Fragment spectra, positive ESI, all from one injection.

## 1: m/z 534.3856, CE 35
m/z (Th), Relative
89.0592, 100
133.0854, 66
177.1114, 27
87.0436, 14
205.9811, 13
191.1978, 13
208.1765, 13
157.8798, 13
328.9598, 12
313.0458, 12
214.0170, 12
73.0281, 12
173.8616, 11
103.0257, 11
No formula scored well. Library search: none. The spectrum may be mixed. RT = 326 s

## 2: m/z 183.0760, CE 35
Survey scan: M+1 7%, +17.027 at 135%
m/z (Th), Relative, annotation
70.0648, 100, C4H8N+ (loss of C4H3NO3)
Likely formula C8H10N2O3 ([M+H]+, ion C8H11N2O3+). (p = 0.86). RT = 268 s

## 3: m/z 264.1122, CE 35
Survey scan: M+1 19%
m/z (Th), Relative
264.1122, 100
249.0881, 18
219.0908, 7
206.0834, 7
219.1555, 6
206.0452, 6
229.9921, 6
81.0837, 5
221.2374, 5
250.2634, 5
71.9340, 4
Tentative composition C16H14N3O+. RT = 300 s

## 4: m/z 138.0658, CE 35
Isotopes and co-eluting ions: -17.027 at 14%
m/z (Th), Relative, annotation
138.0656, 100, C6H8N3O+ (precursor)
94.0647, 15, 
120.0549, 13, C6H6N3+ (loss of H2O)
110.0708, 13, C5H8N3+ (loss of CO)
127.0498, 13, 
81.0444, 11, C4H5N2+ (loss of C2H3NO)
56.0128, 11, C2H2NO+ (loss of C4H6N2)
93.0443, 11, C5H5N2+ (loss of CH3NO)
54.0335, 7, C3H4N+ (loss of C3H4N2O)
89.9012, 7, 
57.0648, 5, 
Likely formula C6H7N3O ([M+H]+, ion C6H8N3O+). (p = 0.76). RT = 280 s

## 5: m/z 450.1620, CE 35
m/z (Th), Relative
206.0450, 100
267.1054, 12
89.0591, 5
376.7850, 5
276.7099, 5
No formula scored well. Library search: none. RT = 297 s

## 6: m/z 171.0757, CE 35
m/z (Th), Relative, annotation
72.0440, 100, C3H6NO+ (loss of C4H5NO2)
68.0491, 88, C4H6N+ (loss of C3H5NO3)
89.0705, 53, C3H9N2O+ (loss of C4H2O2)
55.0539, 51, C4H7+ (loss of C3H4N2O3)
83.0850, 21, C6H11+ (loss of CN2O3)
97.0756, 17, C5H9N2+ (loss of C2H2O3)
125.0705, 10, C6H9N2O+ (loss of CH2O2)
114.0544, 9, C5H8NO2+ (loss of C2H3NO)
171.0762, 9, C7H11N2O3+ (precursor)
81.0981, 7, 
53.9230, 6, 
147.9014, 6, 
99.8636, 6, 
163.1734, 6, 
149.1355, 6, 
Likely formula C7H10N2O3 ([M+H]+, ion C7H11N2O3+). (p = 0.70) The spectrum may be mixed. RT = 321 s.
Chance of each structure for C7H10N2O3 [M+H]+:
- O=C(O)CNC(=O)C1CC=CN1 (in silico): 10%
- something else: 90%

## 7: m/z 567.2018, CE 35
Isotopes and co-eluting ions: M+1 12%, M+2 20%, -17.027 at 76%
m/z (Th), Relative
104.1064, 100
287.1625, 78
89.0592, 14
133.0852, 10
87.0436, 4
Ranked ion formulas (unconfirmed): C22H35N2O15+ (score 0.87, explains 79%). Assuming C22H35N2O15+: fragment formulas: 287.1625 C18H23O3+, 133.0852 C6H13O3+, 104.1064 C5H14NO+, 89.0592 C4H9O2+, 87.0436 C4H7O2+. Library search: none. RT = 297 s

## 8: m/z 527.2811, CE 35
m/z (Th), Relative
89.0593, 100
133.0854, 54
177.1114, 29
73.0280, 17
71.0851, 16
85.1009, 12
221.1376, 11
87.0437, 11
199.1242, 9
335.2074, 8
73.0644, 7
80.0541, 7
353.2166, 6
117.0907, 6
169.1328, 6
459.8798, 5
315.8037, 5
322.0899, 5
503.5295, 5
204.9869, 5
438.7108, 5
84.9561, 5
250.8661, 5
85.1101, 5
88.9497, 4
No formula scored well. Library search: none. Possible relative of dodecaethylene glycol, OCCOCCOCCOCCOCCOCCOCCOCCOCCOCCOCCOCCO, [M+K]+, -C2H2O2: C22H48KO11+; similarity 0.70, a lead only. The spectrum may be mixed. RT = 323 s

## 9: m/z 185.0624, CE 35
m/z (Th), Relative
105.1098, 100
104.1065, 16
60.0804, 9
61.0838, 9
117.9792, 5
No formula scored well. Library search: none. The spectrum may be mixed. RT = 299 s

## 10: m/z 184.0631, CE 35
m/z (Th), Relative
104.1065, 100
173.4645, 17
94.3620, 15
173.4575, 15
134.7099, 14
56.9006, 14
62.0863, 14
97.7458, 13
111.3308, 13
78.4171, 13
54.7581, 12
Likely formula C5H13NO4S ([M+H]+, ion C5H14NO4S+). Much of the strong signal is not assigned to this ion. RT = 322 s

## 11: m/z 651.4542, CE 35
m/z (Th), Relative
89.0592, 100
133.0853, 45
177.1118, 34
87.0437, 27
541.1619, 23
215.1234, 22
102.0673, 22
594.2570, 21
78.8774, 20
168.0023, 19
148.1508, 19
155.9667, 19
No formula scored well. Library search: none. The spectrum may be mixed. RT = 283 s

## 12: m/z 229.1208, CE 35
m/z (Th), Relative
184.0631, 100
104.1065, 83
Mass differences fit C2H7N to 184.0631. No formula scored well. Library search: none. RT = 297 s

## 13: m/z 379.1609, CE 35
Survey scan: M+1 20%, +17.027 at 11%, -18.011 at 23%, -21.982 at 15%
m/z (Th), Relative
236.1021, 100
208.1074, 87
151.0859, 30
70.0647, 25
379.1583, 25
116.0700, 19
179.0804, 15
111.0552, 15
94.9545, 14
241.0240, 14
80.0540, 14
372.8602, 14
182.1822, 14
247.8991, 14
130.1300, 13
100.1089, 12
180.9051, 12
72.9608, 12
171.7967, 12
No formula scored well. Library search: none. RT = 281 s

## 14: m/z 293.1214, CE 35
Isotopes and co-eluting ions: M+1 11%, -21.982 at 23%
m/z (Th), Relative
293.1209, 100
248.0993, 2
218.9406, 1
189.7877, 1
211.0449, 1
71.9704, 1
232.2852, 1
Tentative composition C11H18N4NaO4+. This scan alone may not settle the call. RT = 285 s

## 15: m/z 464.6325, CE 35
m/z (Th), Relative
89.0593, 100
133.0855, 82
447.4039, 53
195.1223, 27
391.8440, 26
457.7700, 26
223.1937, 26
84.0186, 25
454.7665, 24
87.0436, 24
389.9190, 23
No formula scored well. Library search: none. The spectrum may be mixed. RT = 323 s

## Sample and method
Species: Homo sapiens
Instrument: Obitrap ID-X Tribrid
Decomposition stage: Skeletonised
Method: HILIC, positive ESI, metabolomics
Clinical group: deceased body donor
Time: 790 days post-mortem
Material: tibial bone
Study: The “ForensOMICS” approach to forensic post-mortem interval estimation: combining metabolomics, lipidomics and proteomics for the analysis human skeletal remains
